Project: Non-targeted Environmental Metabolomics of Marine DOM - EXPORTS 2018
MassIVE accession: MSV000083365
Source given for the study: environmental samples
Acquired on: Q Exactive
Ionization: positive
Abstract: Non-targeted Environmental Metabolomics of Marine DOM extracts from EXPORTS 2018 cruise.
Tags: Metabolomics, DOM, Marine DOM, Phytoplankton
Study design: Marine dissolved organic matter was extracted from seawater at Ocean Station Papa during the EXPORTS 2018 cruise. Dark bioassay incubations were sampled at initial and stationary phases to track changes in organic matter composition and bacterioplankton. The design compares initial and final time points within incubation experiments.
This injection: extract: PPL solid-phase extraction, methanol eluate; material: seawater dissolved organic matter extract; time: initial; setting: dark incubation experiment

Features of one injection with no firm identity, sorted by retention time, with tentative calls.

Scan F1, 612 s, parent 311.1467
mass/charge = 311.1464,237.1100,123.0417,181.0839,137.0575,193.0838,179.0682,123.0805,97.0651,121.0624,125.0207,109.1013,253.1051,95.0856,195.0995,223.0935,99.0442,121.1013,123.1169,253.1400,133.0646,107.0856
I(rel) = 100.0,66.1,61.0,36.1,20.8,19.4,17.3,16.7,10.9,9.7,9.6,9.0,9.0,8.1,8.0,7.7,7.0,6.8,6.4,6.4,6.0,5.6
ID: C14H24NaO6+; most likely C14H24O6 as [M+Na]+. No structure assigned.
Assigned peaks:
311.1464 precursor
253.1051 C11H18NaO5+ (C3H6O lost)
237.1100 C11H18NaO4+ (C3H6O2 lost)
223.0935 C10H16NaO4+ (C4H8O2 lost)
195.0995 C9H16NaO3+ (C5H8O3 lost)
193.0838 C9H14NaO3+ (C5H10O3 lost)
181.0839 C8H14NaO3+ (C6H10O3 lost)
179.0682 C8H12NaO3+ (C6H12O3 lost)
137.0575 C6H10NaO2+ (C8H14O4 lost)
133.0646 C9H9O+ (C5H15NaO5 lost)
125.0207 C4H6NaO3+ (C10H18O3 lost)
123.1169 C9H15+ (C5H9NaO6 lost)
123.0417 C5H8NaO2+ (C9H16O4 lost)
121.1013 C9H13+ (C5H11NaO6 lost)
121.0624 C6H10NaO+ (C8H14O5 lost)
109.1013 C8H13+
107.0856 C8H11+
99.0442 C5H7O2+
97.0651 C6H9O+
95.0856 C7H11+

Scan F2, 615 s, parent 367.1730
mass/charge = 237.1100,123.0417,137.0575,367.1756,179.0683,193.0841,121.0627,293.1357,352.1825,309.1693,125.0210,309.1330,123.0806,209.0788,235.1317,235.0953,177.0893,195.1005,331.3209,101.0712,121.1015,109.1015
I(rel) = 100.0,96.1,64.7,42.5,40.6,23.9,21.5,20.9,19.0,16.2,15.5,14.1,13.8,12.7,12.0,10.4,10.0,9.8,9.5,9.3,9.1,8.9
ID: Best ion formula, uncertain: C17H28NaO7+.
Assigned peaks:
367.1756 precursor
309.1693 C17H25O5+ (H3NaO2 lost)
293.1357 C14H22NaO5+ (C3H6O2 lost)
237.1100 C11H18NaO4+ (C6H10O3 lost)
209.0788 C9H14NaO4+ (C8H14O3 lost)
193.0841 C9H14NaO3+ (C8H14O4 lost)
179.0683 C8H12NaO3+ (C9H16O4 lost)
177.0893 C9H14NaO2+ (C8H14O5 lost)
137.0575 C6H10NaO2+
125.0210 C4H6NaO3+
123.0417 C5H8NaO2+
121.1015 C9H13+
121.0627 C6H10NaO+
109.1015 C8H13+

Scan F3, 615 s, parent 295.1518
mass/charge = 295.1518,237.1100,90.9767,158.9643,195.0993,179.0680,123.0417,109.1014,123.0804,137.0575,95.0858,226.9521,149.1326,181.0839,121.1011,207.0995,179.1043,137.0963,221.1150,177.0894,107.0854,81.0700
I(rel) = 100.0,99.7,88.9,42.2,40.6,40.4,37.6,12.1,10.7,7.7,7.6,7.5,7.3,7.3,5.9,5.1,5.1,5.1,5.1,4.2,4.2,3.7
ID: Best ion formula, uncertain: C14H24NaO5+.
Assigned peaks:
295.1518 precursor
237.1100 C11H18NaO4+ (C3H6O lost)
221.1150 C11H18NaO3+ (C3H6O2 lost)
207.0995 C10H16NaO3+ (C4H8O2 lost)
195.0993 C9H16NaO3+ (C5H8O2 lost)
181.0839 C8H14NaO3+ (C6H10O2 lost)
179.1043 C9H16NaO2+ (C5H8O3 lost)
179.0680 C8H12NaO3+ (C6H12O2 lost)
177.0894 C9H14NaO2+ (C5H10O3 lost)
149.1326 C11H17+ (C3H7NaO5 lost)
137.0963 C9H13O+ (C5H11NaO4 lost)
137.0575 C6H10NaO2+ (C8H14O3 lost)
123.0417 C5H8NaO2+ (C9H16O3 lost)
121.1011 C9H13+ (C5H11NaO5 lost)
109.1014 C8H13+ (C6H11NaO5 lost)
107.0854 C8H11+ (C6H13NaO5 lost)
95.0858 C7H11+

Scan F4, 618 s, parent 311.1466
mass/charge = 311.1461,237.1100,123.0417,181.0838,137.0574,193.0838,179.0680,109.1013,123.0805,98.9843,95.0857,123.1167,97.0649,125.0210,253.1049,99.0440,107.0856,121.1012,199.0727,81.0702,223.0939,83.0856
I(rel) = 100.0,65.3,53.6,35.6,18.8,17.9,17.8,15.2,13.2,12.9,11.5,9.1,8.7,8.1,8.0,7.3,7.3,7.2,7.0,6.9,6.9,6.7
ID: C14H24NaO6+; most likely C14H24O6 as [M+Na]+. No structure assigned.
Assigned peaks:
311.1461 precursor
253.1049 C11H18NaO5+ (C3H6O lost)
237.1100 C11H18NaO4+ (C3H6O2 lost)
223.0939 C10H16NaO4+ (C4H8O2 lost)
193.0838 C9H14NaO3+ (C5H10O3 lost)
181.0838 C8H14NaO3+ (C6H10O3 lost)
179.0680 C8H12NaO3+ (C6H12O3 lost)
137.0574 C6H10NaO2+ (C8H14O4 lost)
125.0210 C4H6NaO3+ (C10H18O3 lost)
123.1167 C9H15+ (C5H9NaO6 lost)
123.0417 C5H8NaO2+ (C9H16O4 lost)
121.1012 C9H13+ (C5H11NaO6 lost)
109.1013 C8H13+
107.0856 C8H11+
99.0440 C5H7O2+
97.0649 C6H9O+
95.0857 C7H11+
83.0856 C6H11+
81.0702 C6H9+

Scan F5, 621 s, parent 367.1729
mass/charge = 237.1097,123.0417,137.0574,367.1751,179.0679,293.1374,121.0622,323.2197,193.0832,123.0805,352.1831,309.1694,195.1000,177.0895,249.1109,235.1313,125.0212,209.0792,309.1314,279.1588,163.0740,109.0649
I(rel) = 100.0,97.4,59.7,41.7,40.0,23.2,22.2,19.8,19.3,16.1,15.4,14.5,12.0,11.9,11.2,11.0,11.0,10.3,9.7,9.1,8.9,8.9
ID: C17H28NaO7+; most likely C17H28O7 as [M+Na]+. No structure assigned.
Assigned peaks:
367.1751 precursor
309.1694 C17H25O5+ (H3NaO2 lost)
309.1314 C14H22NaO6+ (C3H6O lost)
279.1588 C16H23O4+ (CH5NaO3 lost)
237.1097 C11H18NaO4+ (C6H10O3 lost)
235.1313 C12H20NaO3+ (C5H8O4 lost)
209.0792 C9H14NaO4+ (C8H14O3 lost)
195.1000 C9H16NaO3+ (C8H12O4 lost)
193.0832 C9H14NaO3+ (C8H14O4 lost)
179.0679 C8H12NaO3+ (C9H16O4 lost)
177.0895 C9H14NaO2+ (C8H14O5 lost)
163.0740 C8H12NaO2+
137.0574 C6H10NaO2+
125.0212 C4H6NaO3+
123.0417 C5H8NaO2+
121.0622 C6H10NaO+
109.0649 C7H9O+

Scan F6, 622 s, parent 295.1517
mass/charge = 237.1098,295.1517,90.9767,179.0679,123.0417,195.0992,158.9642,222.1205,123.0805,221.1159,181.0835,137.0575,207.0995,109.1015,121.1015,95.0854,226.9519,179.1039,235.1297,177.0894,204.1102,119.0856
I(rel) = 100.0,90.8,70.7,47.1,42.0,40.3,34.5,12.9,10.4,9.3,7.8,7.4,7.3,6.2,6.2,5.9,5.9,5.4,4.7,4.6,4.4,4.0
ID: Best ion formula, uncertain: C14H24NaO5+.
Assigned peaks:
295.1517 precursor
237.1098 C11H18NaO4+ (C3H6O lost)
235.1297 C12H20NaO3+ (C2H4O2 lost)
221.1159 C11H18NaO3+ (C3H6O2 lost)
207.0995 C10H16NaO3+ (C4H8O2 lost)
195.0992 C9H16NaO3+ (C5H8O2 lost)
181.0835 C8H14NaO3+ (C6H10O2 lost)
179.1039 C9H16NaO2+ (C5H8O3 lost)
179.0679 C8H12NaO3+ (C6H12O2 lost)
177.0894 C9H14NaO2+ (C5H10O3 lost)
137.0575 C6H10NaO2+ (C8H14O3 lost)
123.0417 C5H8NaO2+ (C9H16O3 lost)
121.1015 C9H13+ (C5H11NaO5 lost)
109.1015 C8H13+ (C6H11NaO5 lost)
95.0854 C7H11+

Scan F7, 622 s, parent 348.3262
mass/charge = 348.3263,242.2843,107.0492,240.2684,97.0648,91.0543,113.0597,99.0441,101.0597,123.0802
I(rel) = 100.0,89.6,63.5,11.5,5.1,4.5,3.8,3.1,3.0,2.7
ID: C23H42NO+; most likely C23H42NO as [M]+. No structure assigned.
Assigned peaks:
348.3263 precursor
242.2843 C16H36N+ (C7H6O lost)
240.2684 C16H34N+ (C7H8O lost)
107.0492 C7H7O+
97.0648 C6H9O+
91.0543 C7H7+

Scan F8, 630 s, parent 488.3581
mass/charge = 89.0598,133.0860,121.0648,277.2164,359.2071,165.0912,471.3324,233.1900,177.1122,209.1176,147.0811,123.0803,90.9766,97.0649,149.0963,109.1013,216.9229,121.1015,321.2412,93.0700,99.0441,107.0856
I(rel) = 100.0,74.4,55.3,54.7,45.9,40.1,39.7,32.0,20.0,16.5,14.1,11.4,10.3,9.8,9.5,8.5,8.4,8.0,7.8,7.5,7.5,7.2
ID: [M+NH4]+ of C26H46O7; best candidate, uncertain: CC(C)(C)CC(C)(C)c1ccc(OCCOCCOCCOCCOCCOCCO)cc1.
Assigned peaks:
471.3324 C26H47O7+ (NH3 lost)
359.2071 C18H31O7+ (C8H19N lost)
233.1900 C16H25O+
209.1176 C12H17O3+
165.0912 C10H13O2+
149.0963 C10H13O+
147.0811 C10H11O+
121.1015 C9H13+
121.0648 C8H9O+
109.1013 C8H13+
107.0856 C8H11+
99.0441 C5H7O2+
97.0649 C6H9O+
93.0700 C7H9+
Ranked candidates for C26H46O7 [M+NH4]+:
CC(C)(C)CC(C)(C)c1ccc(OCCOCCOCCOCCOCCOCCO)cc1 51%
not listed 49%
